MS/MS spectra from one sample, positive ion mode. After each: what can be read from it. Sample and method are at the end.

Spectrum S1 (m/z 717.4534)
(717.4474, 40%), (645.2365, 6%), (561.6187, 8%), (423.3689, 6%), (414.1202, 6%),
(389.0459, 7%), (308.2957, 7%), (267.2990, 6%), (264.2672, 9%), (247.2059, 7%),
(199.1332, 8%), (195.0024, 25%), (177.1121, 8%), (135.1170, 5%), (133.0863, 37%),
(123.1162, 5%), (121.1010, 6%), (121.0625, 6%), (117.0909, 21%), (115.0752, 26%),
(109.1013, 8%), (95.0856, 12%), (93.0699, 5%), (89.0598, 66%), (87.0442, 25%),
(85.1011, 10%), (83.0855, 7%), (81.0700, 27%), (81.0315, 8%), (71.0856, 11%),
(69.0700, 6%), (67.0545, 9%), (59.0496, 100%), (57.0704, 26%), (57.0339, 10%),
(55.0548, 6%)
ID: Formula candidates: C39H66NaO10+, score 0.16. Low-mass fragments fit 135.1170 C10H15+, 123.1162 C9H15+, 121.1010 C9H13+, 109.1013 C8H13+, 95.0856 C7H11+, 93.0699 C7H9+, 89.0598 C4H9O2+, 87.0442 C4H7O2+, 85.1011 C6H13+, 83.0855 C6H11+, 81.0700 C6H9+, 71.0856 C5H11+, 69.0700 C5H9+, 67.0545 C5H7+, 59.0496 C3H7O+, 57.0704 C4H9+, 57.0339 C3H5O+, 55.0548 C4H7+. Commonly read as 89.0598 (polyethylene glycol unit), though other structures fit. Eluted at 8.6 min.

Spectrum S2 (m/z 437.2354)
(437.2358, 100%) [C18H38NaO10+ (precursor)], (363.7808, 1%), (227.2018, 1%) [C14H27O2+], (196.1688, 1%), (98.9842, 11%),
(89.0599, 1%) [C4H9O2+ (piece *CCOCCO)], (57.0704, 1%) [C4H9+]
ID: [M+Na]+ of C18H38O10, probably Nonaethylene glycol, OCCOCCOCCOCCOCCOCCOCCOCCOCCO. Class: Organooxygen compounds. This ion alone may not settle the call. Eluted at 8.6 min.

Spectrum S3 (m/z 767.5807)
(609.9937, 7%), (447.3469, 10%) [C28H47O4+], (357.2797, 77%) [C24H37O2+], (337.3103, 84%) [C22H41O2+], (283.2644, 14%) [C18H35O2+],
(227.2012, 26%) [C14H27O2+], (185.1175, 11%) [C10H17O3+], (171.1382, 13%) [C10H19O2+], (147.1171, 8%) [C11H15+], (135.1168, 10%) [C10H15+],
(133.1012, 10%), (133.0858, 50%), (121.1017, 10%) [C9H13+], (119.0856, 8%) [C9H11+], (117.0910, 14%) [C6H13O2+],
(115.0756, 9%) [C6H11O2+], (109.1015, 14%) [C8H13+], (105.0699, 9%) [C8H9+], (95.0854, 29%) [C7H11+], (89.0597, 100%),
(87.0443, 36%) [C4H7O2+], (83.0858, 8%) [C6H11+], (81.0700, 15%) [C6H9+], (71.0858, 12%) [C5H11+], (69.0700, 6%) [C5H9+],
(67.0547, 27%) [C5H7+], (59.9739, 5%), (59.0496, 47%) [C3H7O+], (57.0704, 23%) [C4H9+], (55.0547, 9%) [C4H7+]
ID: C48H79O7+; most likely C48H78O7 as [M+H]+. No structure assigned. This scan alone may not settle the call. Eluted at 8.7 min.
Possible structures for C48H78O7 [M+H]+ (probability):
- 0.13 CC(CCC(=O)OC1CCC2(C)C(C1)CC(O)C1C2CCC2(C)C(C(C)CCC(=O)O)CCC12)C1CCC2C3C(O)CC4CC(O)CCC4(C)C3CCC12C
- 0.06 CC(CCC(=O)OC1CCC2(C)C(CCC3C2CC(O)C2(C)C(C(C)CCC(=O)O)CCC32)C1)C1CCC2C3CCC4CC(O)CCC4(C)C3CC(O)C12C
- 0.81 other

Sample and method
Organism: Homo sapiens
Mass spectrometer: Q Exactive
Study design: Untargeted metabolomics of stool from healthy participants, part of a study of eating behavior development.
Material: stool
Extract: ethanol-water (9:1)
Clinical group: healthy
Method: C18 RP-UHPLC, Q Exactive, positive mode
Title: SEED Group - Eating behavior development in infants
